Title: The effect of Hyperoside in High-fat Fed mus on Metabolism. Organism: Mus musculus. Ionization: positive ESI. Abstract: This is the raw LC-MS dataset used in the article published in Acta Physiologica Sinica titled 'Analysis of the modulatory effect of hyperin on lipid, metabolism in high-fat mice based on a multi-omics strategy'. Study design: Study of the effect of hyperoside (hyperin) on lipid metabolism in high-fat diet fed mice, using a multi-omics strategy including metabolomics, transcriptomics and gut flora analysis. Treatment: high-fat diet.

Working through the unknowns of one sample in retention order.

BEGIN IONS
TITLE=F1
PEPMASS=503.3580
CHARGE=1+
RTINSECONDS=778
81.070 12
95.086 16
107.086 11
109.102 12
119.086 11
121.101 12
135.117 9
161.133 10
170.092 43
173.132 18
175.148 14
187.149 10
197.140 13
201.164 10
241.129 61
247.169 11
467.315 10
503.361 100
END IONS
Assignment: Ion C28H47N4O4+, likely [M+H]+ of C28H46N4O4; structure open. (p = 0.76).
Assigned peaks: 81.070 C6H9+ | 95.086 C7H11+ | 107.086 C8H11+ | 109.102 C8H13+ | 119.086 C9H11+ | 121.101 C9H13+ | 135.117 C10H15+ | 161.133 C12H17+ | 170.092 C7H12N3O2+ | 173.132 C13H17+ | 175.148 C13H19+ | 187.149 C14H19+ | 197.140 C9H17N4O+ | 201.164 C15H21+ | 241.129 C10H17N4O3+ | 247.169 C16H23O2+ | 467.315 C28H41N3O3+• | 503.361 precursor
Candidates for C28H46N4O4 [M+H]+, with the chance of each: CCCCCC=CCC=CCCCCCCCC(=O)NCCC(=O)NC(Cc1cncn1C)C(=O)O (in silico) (22%) | something else (78%)

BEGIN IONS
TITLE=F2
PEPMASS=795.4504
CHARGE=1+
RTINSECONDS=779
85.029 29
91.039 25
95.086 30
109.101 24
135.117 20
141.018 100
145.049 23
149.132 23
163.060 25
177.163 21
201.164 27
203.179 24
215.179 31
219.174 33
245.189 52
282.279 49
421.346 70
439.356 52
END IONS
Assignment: Ion C42H67O14+, likely [M+H]+ of C42H66O14; structure open. (p = 0.83).
Assigned peaks: 85.029 C4H5O2+ | 91.039 C3H7O3+ | 95.086 C7H11+ | 109.101 C8H13+ | 135.117 C10H15+ | 141.018 C6H5O4+ | 145.049 C6H9O4+ | 149.132 C11H17+ | 163.060 C6H11O5+ | 177.163 C13H21+ | 201.164 C15H21+ | 203.179 C15H23+ | 215.179 C16H23+ | 219.174 C15H23O+ | 245.189 C17H25O+ | 421.346 C30H45O+ | 439.356 C30H47O2+
Candidates for C42H66O14 [M+H]+, with the chance of each: CC1(C)CC(=O)C2(C)CCC3(C)C(=CCC4C5(C)CCC(OC6OC(C(=O)O)C(O)C(O)C6OC6OC(CO)C(O)C(O)C6O)C(C)(CO)C5CCC43C)C2C1 (11%) | something else (89%)

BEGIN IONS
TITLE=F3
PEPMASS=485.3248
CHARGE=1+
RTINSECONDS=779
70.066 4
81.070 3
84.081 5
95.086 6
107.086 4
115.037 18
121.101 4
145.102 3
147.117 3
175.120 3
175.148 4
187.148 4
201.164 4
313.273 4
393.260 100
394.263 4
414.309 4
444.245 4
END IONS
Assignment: Best ion formula, uncertain: C30H45O5+. The call may need more than this one scan.

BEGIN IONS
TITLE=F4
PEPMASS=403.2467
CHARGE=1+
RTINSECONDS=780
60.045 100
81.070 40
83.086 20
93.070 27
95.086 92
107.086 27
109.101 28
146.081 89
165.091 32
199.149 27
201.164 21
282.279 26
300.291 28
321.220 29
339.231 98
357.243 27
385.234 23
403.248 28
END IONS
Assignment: Ion C24H35O5+, likely [M+H]+ of C24H34O5; structure open. (p = 0.82).
Assigned peaks: 81.070 C6H9+ | 83.086 C6H11+ | 93.070 C7H9+ | 95.086 C7H11+ | 107.086 C8H11+ | 109.101 C8H13+ | 165.091 C10H13O2+ | 199.149 C15H19+ | 201.164 C15H21+ | 321.220 C23H29O+ | 339.231 C23H31O2+ | 357.243 C23H33O3+ | 403.248 precursor
Candidates for C24H34O5 [M+H]+, with the chance of each: CC12CCC(OC=O)CC1CCC1C2CCC2(C)C(C3=CC(=O)OC3)CCC12O (18%) | CC12CCC3C(CCC4CCCCC43COC=O)C1(O)CCC2C1=CC(=O)OC1 (8%) | CC12CCC(O)(C=O)CC1CCC1C2CCC2(C)C(C3=CC(=O)OC3)CCC12O (7%) | CC12CCC(O)CC1CCC1C2CCC2(C)C(C3=CC(=O)OC3)CCC12OC=O (6%) | CC(C)C1CC23CCC4C(C)(C(=O)O)CCCC4(C)C2CC1C1C(=O)OC(=O)C13 (in silico) (3%) | something else (58%)

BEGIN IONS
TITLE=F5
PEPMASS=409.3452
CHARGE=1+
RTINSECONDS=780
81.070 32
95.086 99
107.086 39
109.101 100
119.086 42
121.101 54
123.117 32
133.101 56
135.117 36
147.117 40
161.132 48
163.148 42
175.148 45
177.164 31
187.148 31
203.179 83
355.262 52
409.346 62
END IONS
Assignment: Small ions: 163.148 C12H19+, 161.132 C12H17+, 147.117 C11H15+, 135.117 C10H15+, 133.101 C10H13+, 123.117 C9H15+, 121.101 C9H13+, 119.086 C9H11+, 109.101 C8H13+, 107.086 C8H11+, 95.086 C7H11+, 81.070 C6H9+. Formula: undetermined. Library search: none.

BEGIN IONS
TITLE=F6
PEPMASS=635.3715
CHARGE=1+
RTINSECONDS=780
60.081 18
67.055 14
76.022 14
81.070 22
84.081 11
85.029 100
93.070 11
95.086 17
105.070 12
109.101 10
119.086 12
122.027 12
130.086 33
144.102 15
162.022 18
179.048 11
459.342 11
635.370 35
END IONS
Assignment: Small ions: 144.102 C7H14NO2+, 130.086 C6H12NO2+, 119.086 C9H11+, 109.101 C8H13+, 105.070 C8H9+, 95.086 C7H11+, 93.070 C7H9+, 85.029 C4H5O2+, 84.081 C5H10N+, 81.070 C6H9+. Commonly read as 85.029 (the acylcarnitine marker), though other structures fit. Formula: undetermined. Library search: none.

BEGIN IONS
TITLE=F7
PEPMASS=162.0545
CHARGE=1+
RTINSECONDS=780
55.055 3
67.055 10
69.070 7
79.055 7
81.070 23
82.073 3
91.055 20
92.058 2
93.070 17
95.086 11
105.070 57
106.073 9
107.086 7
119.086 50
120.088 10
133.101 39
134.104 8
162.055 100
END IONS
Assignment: Best ion formula, uncertain: C9H8NO2+.

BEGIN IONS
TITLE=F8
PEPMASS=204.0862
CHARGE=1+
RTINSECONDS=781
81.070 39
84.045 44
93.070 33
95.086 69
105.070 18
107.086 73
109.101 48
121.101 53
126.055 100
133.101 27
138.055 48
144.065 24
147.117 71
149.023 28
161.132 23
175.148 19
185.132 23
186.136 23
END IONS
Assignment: Composition C8H14NO5+; not identified further.
